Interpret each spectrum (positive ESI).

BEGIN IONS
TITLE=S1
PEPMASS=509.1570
507.3333 11
507.2596 12
507.1850 13
379.2176 12
313.1345 10 C21H22K+
299.0877 35 C12H20KO6+
282.0817 30
281.0794 100 C12H18KO5+
269.0809 15 C16H13O4+
267.1054 15
265.0818 21
251.0685 67 C11H16KO4+
229.0968 15
157.0674 10
END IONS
Ion formula probably C26H30KO8+. A better scan would help confirm this. Elutes at 510 s.

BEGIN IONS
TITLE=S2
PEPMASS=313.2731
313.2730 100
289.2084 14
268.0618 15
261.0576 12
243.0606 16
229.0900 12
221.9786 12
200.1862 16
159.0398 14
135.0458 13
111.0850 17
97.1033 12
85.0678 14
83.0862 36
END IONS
Ion formula probably C19H37O3+. A better scan would help confirm this. Elutes at 511 s.

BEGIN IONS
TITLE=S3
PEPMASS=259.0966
259.0969 100 C15H15O4+ precursor
244.0740 3
243.0658 2 C14H11O4+
230.0527 2
229.0491 17 C13H9O4+
227.0697 7 C14H11O3+
217.0486 4 C12H9O4+
213.0557 3
205.0502 3 C11H9O4+
203.0703 2 C12H11O3+
201.0557 4
189.0547 3 C11H9O3+
177.0550 2 C10H9O3+
161.0585 2
END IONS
Ion C15H15O4+, likely [M+H]+ of C15H14O4; structure open. Likely class: Coumarins and derivatives. Elutes at 511 s.
Candidates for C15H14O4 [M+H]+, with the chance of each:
Xanthoxyletin, COc1c2c(cc3oc(=O)ccc13)OC(C)(C)C=C2 (0.24)
5-Methoxyseselin, COc1cc2c(c3oc(=O)ccc13)C=CC(C)(C)O2 (0.07)
other (0.69)

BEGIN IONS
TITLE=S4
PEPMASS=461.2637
461.2616 100 C21H43NaO7P+ precursor
459.3466 15
445.3387 5
441.3246 5
337.2703 6 C19H38NaO3+
314.2785 5
313.2745 10 C19H37O3+
257.2525 6
167.0697 13 C9H11O3+
165.0920 7
161.1307 5
151.1459 4
148.9980 29 C2H7NaO4P+
107.0861 5 C8H11+
END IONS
Ion formula probably C21H43NaO7P+. A better scan would help confirm this. Elutes at 512 s.
Candidates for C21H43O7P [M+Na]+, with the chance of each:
CCCCCCCCCCCCCCCC(=O)OCC(O)COP(=O)(O)OCC (0.15)
CCCCCCCCCCCCCCCC(=O)OCC(O)COP(=O)(OC)OC (0.03)
other (0.82)

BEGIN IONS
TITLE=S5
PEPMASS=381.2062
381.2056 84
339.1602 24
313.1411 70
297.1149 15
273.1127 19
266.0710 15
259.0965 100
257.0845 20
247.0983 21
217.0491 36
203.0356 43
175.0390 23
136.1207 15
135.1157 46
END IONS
Ion formula probably C24H29O4+. Elutes at 513 s.

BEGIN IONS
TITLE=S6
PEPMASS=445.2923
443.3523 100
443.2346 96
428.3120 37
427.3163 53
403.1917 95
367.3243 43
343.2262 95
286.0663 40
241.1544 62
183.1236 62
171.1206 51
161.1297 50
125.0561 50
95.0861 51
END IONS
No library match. Formula: undetermined. Low-mass fragments fit 95.0861 C7H11+. Elutes at 514 s.

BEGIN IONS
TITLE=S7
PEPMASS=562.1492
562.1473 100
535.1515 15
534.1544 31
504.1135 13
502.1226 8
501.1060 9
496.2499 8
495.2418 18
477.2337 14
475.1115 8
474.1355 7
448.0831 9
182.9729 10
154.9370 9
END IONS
Ion formula probably C33H24NO8+. A better scan would help confirm this. Elutes at 514 s.

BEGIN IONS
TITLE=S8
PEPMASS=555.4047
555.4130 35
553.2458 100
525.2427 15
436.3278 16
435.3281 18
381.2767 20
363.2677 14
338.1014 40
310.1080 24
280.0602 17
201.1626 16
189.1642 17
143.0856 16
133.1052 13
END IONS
Ion formula probably C35H55O5+. Much of the strong signal is not assigned to this ion. Elutes at 514 s.

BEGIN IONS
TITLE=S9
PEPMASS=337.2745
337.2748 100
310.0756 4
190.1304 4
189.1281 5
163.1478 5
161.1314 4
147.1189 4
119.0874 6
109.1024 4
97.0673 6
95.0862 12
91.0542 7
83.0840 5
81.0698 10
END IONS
The ion is C21H37O3+. Elutes at 517 s.

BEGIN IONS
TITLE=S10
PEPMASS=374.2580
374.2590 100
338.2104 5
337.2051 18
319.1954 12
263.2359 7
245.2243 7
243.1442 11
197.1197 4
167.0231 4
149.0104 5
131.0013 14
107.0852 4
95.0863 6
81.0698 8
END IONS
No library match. Formula: undetermined. Low-mass fragments fit 107.0852 C8H11+, 81.0698 C6H9+. Elutes at 518 s.

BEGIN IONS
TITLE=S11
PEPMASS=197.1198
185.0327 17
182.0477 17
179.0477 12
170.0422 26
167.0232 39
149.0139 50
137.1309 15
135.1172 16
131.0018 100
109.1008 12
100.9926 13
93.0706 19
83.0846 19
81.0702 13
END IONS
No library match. Formula: undetermined. Low-mass fragments fit 135.1172 C10H15+. Elutes at 518 s.

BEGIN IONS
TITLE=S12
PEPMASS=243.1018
243.1016 100 C15H15O3+ precursor
213.0596 7
201.0531 20
200.0797 4
190.0564 6
189.0540 36 C11H9O3+
187.0369 15
185.0603 4 C12H9O2+
176.0456 4
175.0389 11 C10H7O3+
173.0618 7
159.0443 13 C10H7O2+
131.0490 35 C9H7O+
115.0531 6
END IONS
The ion is C15H15O3+. A better scan would help confirm this. Elutes at 519 s.

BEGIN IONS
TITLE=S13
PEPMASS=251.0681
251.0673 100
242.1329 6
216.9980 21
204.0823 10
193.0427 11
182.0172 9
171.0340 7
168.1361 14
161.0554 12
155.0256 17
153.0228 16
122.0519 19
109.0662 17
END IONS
Ion formula probably C14H12NaO3+. A better scan would help confirm this. Elutes at 522 s.

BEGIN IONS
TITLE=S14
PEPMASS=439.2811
421.2714 18 C21H42O6P+
314.2763 24
313.2743 98 C19H37O3+
201.0518 14 C5H14O6P+
184.0470 6
183.0415 100 C5H12O5P+
155.0102 24 C3H8O5P+
127.0154 11 C2H8O4P+
98.9829 6
END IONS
Tentatively CCCCCCCCCCCCCCCC(=O)OCC(O)COP(=O)(O)OCC or a related isomer (C21H43O7P, [M+H]+). Elutes at 523 s.
Candidates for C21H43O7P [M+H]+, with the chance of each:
CCCCCCCCCCCCCCCC(=O)OCC(O)COP(=O)(O)OCC (0.67)
CCCCCCCCCCCCCCCC(=O)OCC(O)COP(=O)(OC)OC (0.07)
other (0.26)

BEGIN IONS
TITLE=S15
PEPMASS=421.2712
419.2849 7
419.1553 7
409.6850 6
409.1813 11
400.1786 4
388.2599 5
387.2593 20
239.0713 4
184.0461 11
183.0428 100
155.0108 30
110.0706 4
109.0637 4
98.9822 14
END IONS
Ion formula probably C21H42O6P+. A better scan would help confirm this. Elutes at 525 s.

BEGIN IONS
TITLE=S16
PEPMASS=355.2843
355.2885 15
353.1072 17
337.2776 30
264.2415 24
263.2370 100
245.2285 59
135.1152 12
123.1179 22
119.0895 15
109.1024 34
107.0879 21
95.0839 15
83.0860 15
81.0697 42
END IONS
The ion is C21H39O4+. A better scan would help confirm this. Elutes at 527 s.

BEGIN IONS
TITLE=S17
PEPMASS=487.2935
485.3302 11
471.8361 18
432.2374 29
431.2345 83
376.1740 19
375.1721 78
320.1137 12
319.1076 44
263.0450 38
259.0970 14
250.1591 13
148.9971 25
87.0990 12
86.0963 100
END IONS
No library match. Formula: undetermined. Low-mass fragments fit 86.0963 C5H12N+. Commonly read as 86.0963 (leucine or isoleucine immonium), though other structures fit. Elutes at 528 s.

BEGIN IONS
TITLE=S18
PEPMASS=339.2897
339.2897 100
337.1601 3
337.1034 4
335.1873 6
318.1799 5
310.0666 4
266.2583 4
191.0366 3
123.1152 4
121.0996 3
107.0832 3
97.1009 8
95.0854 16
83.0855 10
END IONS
The ion is C21H39O3+. Elutes at 530 s.

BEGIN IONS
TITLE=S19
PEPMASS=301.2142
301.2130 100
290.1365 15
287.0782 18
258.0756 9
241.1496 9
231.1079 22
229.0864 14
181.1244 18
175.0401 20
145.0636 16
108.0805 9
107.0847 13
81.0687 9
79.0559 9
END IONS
The ion is C18H30NaO2+. This ion alone may not settle the call. Elutes at 531 s.

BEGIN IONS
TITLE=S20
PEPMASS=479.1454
477.3578 17
477.2574 15
459.3748 9
456.7133 9
441.3452 11
402.2545 9
269.0801 29 C16H13O4+
253.0955 11
252.0714 19
251.0658 100 C11H11N2O5+
203.1829 9
195.1040 9
175.0432 11
170.0967 12 C12H12N+
END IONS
Ion formula probably C25H23N2O8+. Elutes at 535 s.

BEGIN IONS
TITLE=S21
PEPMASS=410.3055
410.3072 100 C27H40NO2+ precursor
259.2092 15
234.1473 8
217.1999 5
175.1478 5 C13H19+
161.1325 6 C12H17+
153.1107 6
152.1067 64 C9H14NO+
150.0900 8
135.1185 5
133.1005 7 C10H13+
121.0651 57 C8H9O+
107.0870 6
93.0696 6 C7H9+
END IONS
Ion formula probably C27H40NO2+. A better scan would help confirm this. Elutes at 535 s.

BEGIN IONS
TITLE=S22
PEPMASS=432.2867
432.2872 100 C27H39NNaO2+ precursor
330.1400 4
329.1436 6
316.1104 3
256.0728 4
255.0650 11
213.0566 3
187.0956 3
163.1466 3
152.0749 8
151.0754 61 C9H11O2+
151.0250 3
149.1383 3
123.0803 3 C8H11O+
END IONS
Ion C27H39NNaO2+, likely [M+Na]+ of C27H39NO2; structure open. This ion alone may not settle the call. Elutes at 535 s.

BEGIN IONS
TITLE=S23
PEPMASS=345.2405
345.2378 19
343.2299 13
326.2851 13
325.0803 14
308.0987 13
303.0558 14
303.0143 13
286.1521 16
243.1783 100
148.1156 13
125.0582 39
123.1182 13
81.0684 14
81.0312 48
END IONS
Ion formula probably C20H34NaO3+. A better scan would help confirm this. Much of the strong signal is not assigned to this ion. Elutes at 536 s.

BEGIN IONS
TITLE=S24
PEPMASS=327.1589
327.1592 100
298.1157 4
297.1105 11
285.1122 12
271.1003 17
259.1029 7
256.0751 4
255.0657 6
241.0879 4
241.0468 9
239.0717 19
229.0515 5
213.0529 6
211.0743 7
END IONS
The ion is C20H23O4+. A better scan would help confirm this. Elutes at 538 s.

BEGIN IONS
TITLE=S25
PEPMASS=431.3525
429.3333 7
425.6718 6
411.1385 4
401.1133 6
385.1609 5
346.2529 6
259.0429 5
217.0973 6
207.2089 8
196.0755 5
152.0756 11
151.0754 100 C9H11O2+
148.1198 5
135.0697 5
END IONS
Ion formula probably C28H47O3+. Elutes at 540 s.

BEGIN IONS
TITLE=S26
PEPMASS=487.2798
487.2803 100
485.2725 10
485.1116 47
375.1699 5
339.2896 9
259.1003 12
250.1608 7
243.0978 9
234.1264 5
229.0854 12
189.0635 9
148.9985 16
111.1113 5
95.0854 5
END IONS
The ion is C23H45NaO7P+. A better scan would help confirm this. Elutes at 541 s.

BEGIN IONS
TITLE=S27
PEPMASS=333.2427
333.2442 100 C21H33O3+ precursor
315.2324 7 C21H31O2+
287.2309 5
177.1643 9 C13H21+
171.1231 5
161.1334 6 C12H17+
137.1355 8
135.1170 6 C10H15+
123.1177 26 C9H15+
109.1009 26 C8H13+
107.0855 6 C8H11+
95.0857 30 C7H11+
81.0701 32 C6H9+
79.0543 5 C6H7+
END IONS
Ion C21H33O3+, likely [M+H]+ of C21H32O3; structure open. Elutes at 542 s.

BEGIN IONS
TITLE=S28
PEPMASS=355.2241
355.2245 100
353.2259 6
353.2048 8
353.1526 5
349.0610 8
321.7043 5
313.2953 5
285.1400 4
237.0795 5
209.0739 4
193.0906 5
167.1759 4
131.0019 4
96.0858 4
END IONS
The ion is C21H32NaO3+. This ion alone may not settle the call. Elutes at 542 s.

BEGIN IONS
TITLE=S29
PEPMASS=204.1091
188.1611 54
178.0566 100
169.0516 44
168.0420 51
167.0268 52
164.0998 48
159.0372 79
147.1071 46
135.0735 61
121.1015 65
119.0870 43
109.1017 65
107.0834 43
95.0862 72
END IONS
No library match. Formula: undetermined. Elutes at 543 s.

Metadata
Sample origin: Citrus sinensis
MS platform: maXis 4G
Preparation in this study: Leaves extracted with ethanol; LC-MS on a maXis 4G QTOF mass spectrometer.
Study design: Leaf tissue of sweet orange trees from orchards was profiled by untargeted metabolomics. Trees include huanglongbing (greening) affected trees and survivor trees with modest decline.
Method: maXis 4G LC-MS
Extract: ethanol
Material: leaf
Project: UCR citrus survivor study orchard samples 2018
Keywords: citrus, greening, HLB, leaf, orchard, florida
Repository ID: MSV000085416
